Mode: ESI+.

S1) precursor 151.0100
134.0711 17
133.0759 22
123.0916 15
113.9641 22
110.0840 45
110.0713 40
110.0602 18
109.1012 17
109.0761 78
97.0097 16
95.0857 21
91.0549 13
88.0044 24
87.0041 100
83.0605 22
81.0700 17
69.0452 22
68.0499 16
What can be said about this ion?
No annotation. Retention 7.9 min.

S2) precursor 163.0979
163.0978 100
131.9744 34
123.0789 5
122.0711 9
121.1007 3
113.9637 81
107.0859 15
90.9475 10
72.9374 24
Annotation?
Tentative composition C8H11N4+. The call may need more than this one scan. Retention 7.9 min.

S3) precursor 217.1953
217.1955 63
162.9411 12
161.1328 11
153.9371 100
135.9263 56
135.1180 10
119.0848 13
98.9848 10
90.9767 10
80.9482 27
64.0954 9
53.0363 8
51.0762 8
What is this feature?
Tentative composition C16H25+. A better scan would help confirm this. Retention 8.0 min.

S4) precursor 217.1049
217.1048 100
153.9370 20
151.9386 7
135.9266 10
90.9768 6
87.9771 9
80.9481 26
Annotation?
Reads as inorganic or metal-containing ion. Retention 8.0 min.

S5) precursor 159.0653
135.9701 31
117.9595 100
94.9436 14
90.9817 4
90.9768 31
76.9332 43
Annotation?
Reads as inorganic or metal-containing ion. Retention 8.0 min.

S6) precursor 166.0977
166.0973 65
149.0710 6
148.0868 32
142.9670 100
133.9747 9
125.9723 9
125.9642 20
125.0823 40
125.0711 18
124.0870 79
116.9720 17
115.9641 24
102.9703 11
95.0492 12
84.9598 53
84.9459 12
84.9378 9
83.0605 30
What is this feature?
C8H12N3O+; most likely C8H11N3O as [M+H]+. No structure assigned. Retention 8.1 min.

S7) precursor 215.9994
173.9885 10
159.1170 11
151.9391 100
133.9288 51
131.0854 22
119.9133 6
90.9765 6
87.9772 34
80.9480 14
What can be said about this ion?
Reads as inorganic or metal-containing ion. Retention 8.1 min.

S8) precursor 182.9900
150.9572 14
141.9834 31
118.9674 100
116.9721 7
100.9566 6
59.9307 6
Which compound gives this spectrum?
Reads as inorganic or metal-containing ion. Retention 8.1 min.

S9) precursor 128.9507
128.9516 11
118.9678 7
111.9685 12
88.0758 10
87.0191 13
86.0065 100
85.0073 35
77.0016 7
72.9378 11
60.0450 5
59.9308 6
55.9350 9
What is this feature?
Reads as inorganic or metal-containing ion. A better scan would help confirm this. Retention 8.1 min.

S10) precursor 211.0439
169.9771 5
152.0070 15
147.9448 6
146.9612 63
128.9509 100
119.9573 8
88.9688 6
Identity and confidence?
Reads as inorganic or metal-containing ion. Retention 8.2 min.

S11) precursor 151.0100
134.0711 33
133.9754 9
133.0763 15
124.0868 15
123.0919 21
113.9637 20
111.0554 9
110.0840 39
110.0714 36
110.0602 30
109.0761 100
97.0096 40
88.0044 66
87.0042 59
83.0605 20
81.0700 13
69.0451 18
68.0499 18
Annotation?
Unassigned. Retention 8.3 min.

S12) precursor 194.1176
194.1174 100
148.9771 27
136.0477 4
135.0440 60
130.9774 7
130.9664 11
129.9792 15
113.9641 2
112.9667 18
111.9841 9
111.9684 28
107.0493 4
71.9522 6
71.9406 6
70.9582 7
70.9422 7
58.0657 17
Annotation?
C11H16NO2+; most likely C11H16NO2 as [M]+. No structure assigned. Retention 8.3 min.

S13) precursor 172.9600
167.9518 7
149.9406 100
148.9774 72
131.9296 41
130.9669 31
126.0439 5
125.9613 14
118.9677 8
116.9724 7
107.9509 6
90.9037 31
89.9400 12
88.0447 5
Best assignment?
Reads as inorganic or metal-containing ion. Retention 8.3 min.

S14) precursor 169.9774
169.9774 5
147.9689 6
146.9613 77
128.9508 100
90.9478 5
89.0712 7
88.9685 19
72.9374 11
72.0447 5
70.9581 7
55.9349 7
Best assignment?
Reads as inorganic or metal-containing ion. Retention 8.3 min.

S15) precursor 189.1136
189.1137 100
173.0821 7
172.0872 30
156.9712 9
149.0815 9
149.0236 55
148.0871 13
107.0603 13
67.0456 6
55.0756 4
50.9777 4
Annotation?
C10H13N4+; most likely C10H12N4 as [M+H]+. No structure assigned. Retention 8.4 min.
Annotated peaks: m/z 107.0603 C6H7N2+ loss of C4H6N2; m/z 148.0871 C8H10N3+ loss of C2H3N; m/z 149.0815 C7H9N4+ loss of C3H4; m/z 172.0872 C10H10N3+ loss of NH3; m/z 173.0821 C9H9N4+ loss of CH4; m/z 189.1137 C10H13N4+ precursor
Possible structures for C10H12N4 [M+H]+ (probability): 2,5,7-trimethylpyrido[2,3-d]pyrimidin-4-amine, Cc1cc(C)c2c(N)nc(C)nc2n1 (8%); 2,3,6,7-tetramethylpyrazino[2,3-b]pyrazine, Cc1nc2nc(C)c(C)nc2nc1C (5%); other (87%)

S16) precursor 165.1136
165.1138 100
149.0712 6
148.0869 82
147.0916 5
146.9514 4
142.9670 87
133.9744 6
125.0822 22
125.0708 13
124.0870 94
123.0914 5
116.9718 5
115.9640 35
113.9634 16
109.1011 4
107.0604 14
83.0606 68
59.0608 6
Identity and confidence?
Tentative composition C8H13N4+. Retention 8.4 min.
Annotated peaks: m/z 59.0608 C2H7N2+ loss of C6H6N2; m/z 83.0606 C4H7N2+ loss of C4H6N2; m/z 107.0604 C6H7N2+ loss of C2H6N2; m/z 123.0914 C7H11N2+ loss of CH2N2; m/z 124.0870 C6H10N3+ loss of C2H3N; m/z 125.0822 C5H9N4+ loss of C3H4; m/z 148.0869 C8H10N3+ loss of NH3; m/z 165.1138 C8H13N4+ precursor

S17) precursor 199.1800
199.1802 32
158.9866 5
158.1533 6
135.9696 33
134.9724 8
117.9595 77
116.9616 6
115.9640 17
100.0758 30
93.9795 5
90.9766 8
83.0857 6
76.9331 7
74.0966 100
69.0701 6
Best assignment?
C11H23N2O+; most likely C11H22N2O as [M+H]+. No structure assigned. Retention 8.4 min.
Annotated peaks: m/z 69.0701 C5H9+ loss of C6H14N2O; m/z 74.0966 C4H12N+ loss of C7H11NO; m/z 83.0857 C6H11+ loss of C5H12N2O; m/z 100.0758 C5H10NO+ loss of C6H13N; m/z 158.1533 C9H20NO+ loss of C2H3N; m/z 199.1802 C11H23N2O+ precursor
Possible structures for C11H22N2O [M+H]+ (probability): 3-cyclohexyl-1,1-diethylurea, CCN(CC)C(=O)NC1CCCCC1 (49%); other (51%)

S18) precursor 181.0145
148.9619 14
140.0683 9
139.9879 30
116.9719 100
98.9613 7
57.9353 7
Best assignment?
Reads as inorganic or metal-containing ion. Retention 8.4 min.

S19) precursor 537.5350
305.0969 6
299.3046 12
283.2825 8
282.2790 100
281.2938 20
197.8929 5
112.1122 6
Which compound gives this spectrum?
Tentatively N-[2-(hexadecanoylamino)ethyl]hexadecanamide, CCCCCCCCCCCCCCCC(=O)NCCNC(=O)CCCCCCCCCCCCCCC or a related isomer (C34H68N2O2, [M+H]+). Retention 8.4 min.
Annotated peaks: m/z 112.1122 C7H14N+; m/z 282.2790 C18H36NO+; m/z 299.3046 C18H39N2O+
Possible structures for C34H68N2O2 [M+H]+ (probability): N-[2-(hexadecanoylamino)ethyl]hexadecanamide, CCCCCCCCCCCCCCCC(=O)NCCNC(=O)CCCCCCCCCCCCCCC (67%); other (33%)

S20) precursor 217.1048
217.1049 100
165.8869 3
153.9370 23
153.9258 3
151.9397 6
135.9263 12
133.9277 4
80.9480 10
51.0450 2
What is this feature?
Reads as inorganic or metal-containing ion. Retention 8.5 min.

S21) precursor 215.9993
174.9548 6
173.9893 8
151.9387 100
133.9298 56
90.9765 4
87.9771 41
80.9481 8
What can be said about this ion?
Reads as inorganic or metal-containing ion. Retention 8.5 min.

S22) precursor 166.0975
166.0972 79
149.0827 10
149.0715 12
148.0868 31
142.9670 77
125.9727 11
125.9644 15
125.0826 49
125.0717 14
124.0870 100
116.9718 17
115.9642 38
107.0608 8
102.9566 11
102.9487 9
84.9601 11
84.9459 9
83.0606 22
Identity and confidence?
C8H12N3O+; most likely C8H11N3O as [M+H]+. No structure assigned. Retention 8.6 min.
Annotated peaks: m/z 83.0606 C4H7N2+ loss of C4H5NO; m/z 107.0608 C6H7N2+ loss of C2H5NO; m/z 124.0870 C6H10N3+ loss of C2H2O; m/z 125.0717 C6H9N2O+ loss of C2H3N; m/z 148.0868 C8H10N3+ loss of H2O; m/z 149.0715 C8H9N2O+ loss of NH3; m/z 166.0972 C8H12N3O+ precursor

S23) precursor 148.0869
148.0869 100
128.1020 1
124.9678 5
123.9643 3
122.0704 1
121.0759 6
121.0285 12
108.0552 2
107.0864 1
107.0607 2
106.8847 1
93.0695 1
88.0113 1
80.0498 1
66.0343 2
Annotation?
C8H10N3+; most likely C8H9N3 as [M+H]+. No structure assigned. Retention 8.6 min.

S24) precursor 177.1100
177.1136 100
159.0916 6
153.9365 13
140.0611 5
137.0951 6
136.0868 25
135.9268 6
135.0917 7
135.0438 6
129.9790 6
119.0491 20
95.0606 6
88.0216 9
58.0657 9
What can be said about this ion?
By mass alone: 95.0606 C5H7N2+, 58.0657 C3H8N+. Retention 8.6 min.

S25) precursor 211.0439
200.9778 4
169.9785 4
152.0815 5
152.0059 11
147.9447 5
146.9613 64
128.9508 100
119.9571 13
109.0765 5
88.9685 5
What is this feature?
Reads as inorganic or metal-containing ion. Retention 8.6 min.

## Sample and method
Source: Rattus norvegicus
MS platform: Q Exactive
Study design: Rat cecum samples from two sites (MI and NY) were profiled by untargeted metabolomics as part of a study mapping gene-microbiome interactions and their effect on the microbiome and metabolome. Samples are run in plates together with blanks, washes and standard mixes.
Setting: site NY
Material: cecum
Method: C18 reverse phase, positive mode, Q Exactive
Extract: 50% MeOH
Dataset: CMI - SEED - Cecum Metabolomics
Keywords: rat, cecum, SEED, CMI
Repository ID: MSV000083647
